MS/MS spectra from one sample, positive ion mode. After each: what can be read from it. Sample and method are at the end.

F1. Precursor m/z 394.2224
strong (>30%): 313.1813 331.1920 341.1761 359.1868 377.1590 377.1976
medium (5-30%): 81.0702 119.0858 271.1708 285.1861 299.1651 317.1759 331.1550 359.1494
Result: Ion C21H32NO6+, likely [M+NH4]+ of C21H28O6; structure open. Retention time: 7.9 min.

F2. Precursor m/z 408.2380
strong (>30%): 87.0444 [C4H7O2+] 95.0857 [C7H11+] 97.0649 [C6H9O+] 133.1014 [C10H13+] 327.1976 345.1700 [C20H25O5+ loss of C2H9NO] 345.2069 [C21H29O4+ loss of CH5NO2] 355.1537 355.1912 [C22H27O4+ loss of 2 H2O + NH3] 373.1638 373.2025 391.1750 391.2134 408.2399 [C22H34NO6+ (precursor)]
Result: The ion is C22H34NO6+. Retention time: 7.8 min.

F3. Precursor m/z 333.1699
strong (>30%): 95.0857 [C7H11+] 107.0856 [C8H11+] 109.1013 [C8H13+] 119.0857 [C9H11+] 145.1014 [C11H13+] 157.1016 [C12H13+] 171.1173 [C13H15+] 255.1375 [C17H19O2+ loss of C2H6O3] 269.1541 [C18H21O2+ loss of CH2O2 + H2O] 287.1645 [C18H23O3+ loss of CH2O2] 297.1853 315.1595 [C19H23O4+ loss of H2O] 315.1959 333.1696 [C19H25O5+ (precursor)]
Result: The ion is C19H25O5+. Retention time: 7.8 min.

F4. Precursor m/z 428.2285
strong (>30%): 95.0857 [C7H11+] 107.0858 [C8H11+] 133.1013 [C10H13+] 203.1067 [C13H15O2+] 315.1594 [C19H23O4+] 329.1752 [C20H25O4+ loss of CH9NO4] 333.1700 [C19H25O5+ loss of C2H9NO3] 347.1859 [C20H27O5+ loss of CH7NO3] 361.1652 [C20H25O6+ loss of CH9NO2] 365.1992 375.1787 375.2229 379.1766 [C20H27O7+ loss of CH7NO] 393.1926
Result: Ion C21H34NO8+, likely [M+NH4]+ of C21H30O8; structure open. Retention time: 7.7 min.

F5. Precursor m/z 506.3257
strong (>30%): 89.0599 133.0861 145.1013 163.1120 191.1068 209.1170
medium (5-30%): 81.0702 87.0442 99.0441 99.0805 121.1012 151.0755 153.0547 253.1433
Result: Small ions: 163.1120 C11H15O+, 153.0547 C8H9O3+, 151.0755 C9H11O2+, 145.1013 C11H13+, 133.0861 C6H13O3+, 121.1012 C9H13+, 99.0805 C6H11O+, 99.0441 C5H7O2+, 89.0599 C4H9O2+, 87.0442 C4H7O2+, 81.0702 C6H9+. Possible markers: 133.0861 (polyethylene glycol unit), 89.0599 (polyethylene glycol unit). No formula scored well. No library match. Retention time: 7.4 min.

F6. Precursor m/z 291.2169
strong (>30%): 81.0701 [C6H9+] 85.0650 [C5H9O+] 119.0856 [C9H11+] 145.1013 [C11H13+] 157.1224 [C9H17O2+] 159.1170 [C12H15+] 161.1327 [C12H17+] 171.1172 185.1326 213.1279 231.1380 245.1535 273.1491 273.1853
Result: Best ion formula, uncertain: C15H31O5+. A better scan would help confirm this. Retention time: 7.6 min.

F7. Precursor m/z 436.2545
strong (>30%): 111.0441 [C6H7O2+] 129.0547 [C6H9O3+] 147.0653 [C6H11O4+] 201.1122 [C10H17O4+]
medium (5-30%): 101.0598 [C5H9O2+] 183.1017 [C10H15O3+] 329.1598 401.2182 [C20H33O8+ loss of H2O + NH3]
weak (<5%): 83.0493 [C5H7O+]
Result: [M+NH4]+ of C20H34O9; best candidate, uncertain: (AA-BD)2 linear, O=C(O)CCCCC(=O)OCCCCOC(=O)CCCCC(=O)OCCCCO. Class: Hydroxy acids and derivatives. Retention time: 7.5 min.
Chance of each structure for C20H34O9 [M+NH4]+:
  (AA-BD)2 linear, O=C(O)CCCCC(=O)OCCCCOC(=O)CCCCC(=O)OCCCCO (63%)
  other (37%)

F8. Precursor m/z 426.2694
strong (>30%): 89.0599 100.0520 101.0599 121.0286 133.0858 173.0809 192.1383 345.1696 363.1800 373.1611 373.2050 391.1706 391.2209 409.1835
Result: Small ions: 173.0809 C8H13O4+, 133.0858 C6H13O3+, 101.0599 C5H9O2+, 89.0599 C4H9O2+. Possible markers: 133.0858 (polyethylene glycol unit), 89.0599 (polyethylene glycol unit). No formula scored well. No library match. Retention time: 8.0 min.

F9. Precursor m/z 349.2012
strong (>30%): 107.0857 [C8H11+] 109.1014 [C8H13+] 121.1013 [C9H13+] 133.1013 [C10H13+] 159.1172 [C12H15+] 171.1170 [C13H15+] 229.1225 [C15H17O2+] 285.1850 [C19H25O2+ loss of CH2O2 + H2O] 313.1802 [C20H25O3+ loss of 2 H2O] 331.1539 331.1911 [C20H27O4+ loss of H2O] 349.2011 [C20H29O5+ (precursor)]
medium (5-30%): 93.0701 [C7H9+] 95.0856 [C7H11+]
Result: Ion C20H29O5+, likely [M+H]+ of C20H28O5; structure open. Retention time: 7.8 min.

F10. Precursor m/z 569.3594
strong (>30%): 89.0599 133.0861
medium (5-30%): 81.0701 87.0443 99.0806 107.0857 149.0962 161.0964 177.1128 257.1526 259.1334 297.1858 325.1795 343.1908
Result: Small ions: 149.0962 C10H13O+, 133.0861 C6H13O3+, 107.0857 C8H11+, 99.0806 C6H11O+, 89.0599 C4H9O2+, 87.0443 C4H7O2+, 81.0701 C6H9+. Possible markers: 133.0861 (polyethylene glycol unit), 89.0599 (polyethylene glycol unit). No formula scored well. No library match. Retention time: 7.7 min.

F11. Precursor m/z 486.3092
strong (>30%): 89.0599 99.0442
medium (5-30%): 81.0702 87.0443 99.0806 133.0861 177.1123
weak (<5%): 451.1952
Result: Small ions: 133.0861 C6H13O3+, 99.0806 C6H11O+, 99.0442 C5H7O2+, 89.0599 C4H9O2+, 87.0443 C4H7O2+, 81.0702 C6H9+. Possible markers: 133.0861 (polyethylene glycol unit), 89.0599 (polyethylene glycol unit). No formula scored well. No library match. Retention time: 7.4 min.

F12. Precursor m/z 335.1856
strong (>30%): 107.0856 [C8H11+] 119.0856 [C9H11+] 133.1014 [C10H13+] 157.1015 [C12H13+] 159.1170 [C12H15+] 171.1169 [C13H15+] 243.1384 [C16H19O2+ loss of C3H8O3] 257.1538 [C17H21O2+ loss of C2H6O3] 271.1705 [C18H23O2+ loss of CH2O2 + H2O] 289.1812 299.1654 [C19H23O3+ loss of 2 H2O] 317.1394 317.1761 335.1866 [C19H27O5+ (precursor)]
Result: The ion is C19H27O5+. Retention time: 7.4 min.

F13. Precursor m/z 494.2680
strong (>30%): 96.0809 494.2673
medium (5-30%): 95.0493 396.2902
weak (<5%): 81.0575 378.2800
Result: Precursor loses H3PO4 to 396.2902. Small ions: 96.0809 C6H10N+, 95.0493 C6H7O+. Ranked ion formulas (unconfirmed): C26H41NO6P+ (score 0.42, explains 95%). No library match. Retention time: 7.9 min.

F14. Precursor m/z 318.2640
strong (>30%): 155.1069 [C9H15O2+] 173.1175 [C9H17O3+]
medium (5-30%): 83.0857 [C6H11+] 97.0649 [C6H9O+] 137.0963 [C9H13O+] 255.1958 [C15H27O3+ loss of C2H9NO]
weak (<5%): 95.0856 [C7H11+] 237.1852 [C15H25O2+ loss of C2H11NO2]
Result: Best ion formula, uncertain: C17H36NO4+. Retention time: 8.0 min.

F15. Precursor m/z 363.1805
strong (>30%): 299.1656 317.1760 [C19H25O4+ loss of CH2O2] 327.1606 345.1711 363.1808 [C20H27O6+ (precursor)]
medium (5-30%): 107.0856 [C8H11+] 119.0854 [C9H11+] 121.1013 [C9H13+] 133.1013 [C10H13+] 145.1012 [C11H13+] 157.1012 [C12H13+] 159.1170 [C12H15+] 285.1499 345.2077
Result: Ion C20H27O6+, likely [M+H]+ of C20H26O6; structure open. Retention time: 7.8 min.

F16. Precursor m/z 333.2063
strong (>30%): 81.0702 [C6H9+] 95.0856 [C7H11+] 107.0856 [C8H11+] 119.0858 [C9H11+] 133.1014 [C10H13+] 145.1013 [C11H13+] 159.1170 [C12H15+] 171.1169 [C13H15+] 185.1326 [C14H17+] 269.1539 [C18H21O2+ loss of C2H8O2] 287.1647 [C18H23O3+ loss of C2H6O] 315.1595 315.1961 [C20H27O3+ loss of H2O] 333.2065 [C20H29O4+ (precursor)]
Result: The ion is C20H29O4+. Retention time: 7.9 min.

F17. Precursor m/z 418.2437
strong (>30%): 206.1542 [C13H20NO+] 224.1648 [C13H22NO2+]
medium (5-30%): 111.0442 [C6H7O2+] 129.0548 [C6H9O3+] 164.1071 [C10H14NO+] 183.1018 [C10H15O3+] 192.1386 [C12H18NO+] 201.1123 [C10H17O4+] 238.1805 [C14H24NO2+] 294.1701 326.1965 [C17H28NO5+ loss of C3H8O3]
weak (<5%): 103.0391 [C4H7O3+] 147.0653 [C6H11O4+] 195.1379 [C12H19O2+]
Result: Best ion formula, uncertain: C20H36NO8+. Retention time: 8.1 min.

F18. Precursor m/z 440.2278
strong (>30%): 95.0858 [C7H11+] 107.0856 [C8H11+] 145.1013 [C11H13+] 299.1642 [C19H23O3+] 327.1590 [C20H23O4+] 345.1703 [C20H25O5+ loss of C2H9NO3] 359.1855 [C21H27O5+ loss of CH7NO3] 373.1638 377.1960 [C21H29O6+ loss of CH5NO2] 387.1760 387.2228 391.1762 [C21H27O7+ loss of CH7NO] 405.1890 423.2034
Result: Ion C22H34NO8+, likely [M+NH4]+ of C22H30O8; structure open. Retention time: 7.8 min.

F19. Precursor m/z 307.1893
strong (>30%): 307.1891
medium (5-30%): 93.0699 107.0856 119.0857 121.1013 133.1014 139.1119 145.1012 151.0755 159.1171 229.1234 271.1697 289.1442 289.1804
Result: Small ions: 159.1171 C12H15+, 151.0755 C9H11O2+, 145.1012 C11H13+, 139.1119 C9H15O+, 133.1014 C10H13+, 121.1013 C9H13+, 119.0857 C9H11+, 107.0856 C8H11+, 93.0699 C7H9+. No formula scored well. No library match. Retention time: 7.5 min.

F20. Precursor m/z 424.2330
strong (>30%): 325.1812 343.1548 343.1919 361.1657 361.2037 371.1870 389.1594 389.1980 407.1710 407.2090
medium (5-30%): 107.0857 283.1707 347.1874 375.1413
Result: Ion C22H34NO7+, likely [M+NH4]+ of C22H30O7; structure open. Retention time: 7.5 min.

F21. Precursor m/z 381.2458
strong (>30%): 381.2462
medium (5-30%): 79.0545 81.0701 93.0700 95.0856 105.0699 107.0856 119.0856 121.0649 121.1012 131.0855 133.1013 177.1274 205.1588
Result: Small ions: 133.1013 C10H13+, 131.0855 C10H11+, 121.1012 C9H13+, 121.0649 C8H9O+, 119.0856 C9H11+, 107.0856 C8H11+, 105.0699 C8H9+, 95.0856 C7H11+, 93.0700 C7H9+, 81.0701 C6H9+, 79.0545 C6H7+. Ranked ion formulas (unconfirmed): C22H37O3S+ (score 0.41, explains 100%). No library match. Retention time: 8.0 min.

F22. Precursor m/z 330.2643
strong (>30%): 85.0650 [C5H9O+] 107.0857 [C8H11+] 133.1014 [C10H13+] 159.1171 [C12H15+] 173.1327 [C13H17+] 177.1276 [C12H17O+] 199.1484 [C15H19+] 209.1537 217.1591 [C15H21O+] 235.1697 [C15H23O2+ loss of C3H13NO2] 253.1801 [C15H25O3+ loss of C3H11NO]
medium (5-30%): 113.0599 [C6H9O2+] 125.0963 [C8H13O+] 157.1013 [C12H13+]
Result: Ion C18H36NO4+, likely [M+NH4]+ of C18H32O4; structure open. Retention time: 8.2 min.

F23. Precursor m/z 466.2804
strong (>30%): 448.2701 [C25H38NO6+ loss of H2O] 466.2810 [C25H40NO7+ (precursor)]
medium (5-30%): 84.0435 [C4H6NO+] 102.0538 107.0857 [C8H11+] 119.0857 [C9H11+] 124.0758 [C7H10NO+] 133.1012 [C10H13+] 142.0864 [C7H12NO2+] 234.1494 [C14H20NO2+] 385.2011 [C23H29O5+ loss of C2H11NO2] 413.1911 431.2079 449.2219
Result: Ion C25H40NO7+, likely [M+H]+ of C25H39NO7; structure open. Retention time: 7.7 min.

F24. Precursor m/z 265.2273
strong (>30%): 192.1384 [C12H18NO+ loss of C4H11N]
medium (5-30%): 119.0493 [C8H7O+] 159.1170 247.1331
weak (<5%): 219.1375
Result: Best ion formula, uncertain: C16H29N2O+. The call may need more than this one scan. Retention time: 7.9 min.

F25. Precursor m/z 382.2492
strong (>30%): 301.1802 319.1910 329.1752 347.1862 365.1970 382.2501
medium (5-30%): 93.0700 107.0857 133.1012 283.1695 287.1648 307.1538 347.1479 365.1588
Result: Small ions: 133.1012 C10H13+, 107.0857 C8H11+, 93.0700 C7H9+. No formula scored well. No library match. Retention time: 8.0 min.

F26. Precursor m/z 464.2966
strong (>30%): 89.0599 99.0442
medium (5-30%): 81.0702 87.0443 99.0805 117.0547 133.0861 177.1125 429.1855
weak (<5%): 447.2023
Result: Small ions: 133.0861 C6H13O3+, 117.0547 C5H9O3+, 99.0805 C6H11O+, 99.0442 C5H7O2+, 89.0599 C4H9O2+, 87.0443 C4H7O2+, 81.0702 C6H9+. Possible markers: 133.0861 (polyethylene glycol unit), 89.0599 (polyethylene glycol unit). No formula scored well. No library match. Retention time: 7.4 min.

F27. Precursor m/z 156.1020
strong (>30%): 128.0707 [C6H10NO2+ loss of C2H4] 138.0997 156.1019 [C8H14NO2+ (precursor)]
medium (5-30%): 84.0810 [C5H10N+ loss of C3H4O2] 96.0890 97.0649 [C6H9O+ loss of C2H5NO] 98.0683 110.1047 114.0551 [C5H8NO2+ loss of C3H6]
weak (<5%): 95.0857 [C7H11+ loss of CH3NO2]
Result: Ion C8H14NO2+, likely [M+H]+ of C8H13NO2; structure open. Retention time: 8.0 min.

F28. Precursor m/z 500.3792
strong (>30%): 117.0911 [C6H13O2+] 175.1331 [C9H19O3+]
medium (5-30%): 115.0754 [C6H11O2+] 192.1380 [C12H18NO+] 233.1750 [C12H25O4+] 483.3531 [C24H51O9+ loss of NH3]
weak (<5%): 101.0963 [C6H13O+]
Result: [M+NH4]+ of C24H50O9, probably PPG (8), CC(O)COC(C)COC(C)COC(C)COC(C)COC(C)COC(C)COC(C)CO. Class: Organooxygen compounds. Retention time: 7.9 min.
Chance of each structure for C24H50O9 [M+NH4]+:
  PPG (8), CC(O)COC(C)COC(C)COC(C)COC(C)COC(C)COC(C)COC(C)CO (76%)
  OCCCOCCCOCCCOCCCOCCCOCCCOCCCOCCCO (5%)
  CC(O)COC(C)COC(C)COC(C)COCC(C)OCC(C)OCC(C)OCC(C)O (4%)
  other (15%)

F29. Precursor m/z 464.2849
strong (>30%): 89.0599 [C4H9O2+] 99.0442 [C5H7O2+] 201.1123 [C10H17O4+]
medium (5-30%): 103.0755 [C5H11O2+] 111.0442 [C6H7O2+] 117.0548 [C5H9O3+] 129.0548 [C6H9O3+] 133.0861 [C6H13O3+] 147.0654 [C6H11O4+] 177.1125 [C8H17O4+] 329.1602 383.1828 429.1845 447.1977
Result: Ion C22H42NO9+, likely [M+NH4]+ of C22H38O9; structure open. Retention time: 7.5 min.

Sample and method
Source given for the study: environmental samples
Acquired on: Q Exactive
Study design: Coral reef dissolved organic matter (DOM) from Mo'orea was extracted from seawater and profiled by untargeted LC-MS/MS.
Setting: coral reef, Mo'orea
Material: seawater DOM (PPL extract)
Method: Q Exactive LC-MS/MS, PPL extract
Title: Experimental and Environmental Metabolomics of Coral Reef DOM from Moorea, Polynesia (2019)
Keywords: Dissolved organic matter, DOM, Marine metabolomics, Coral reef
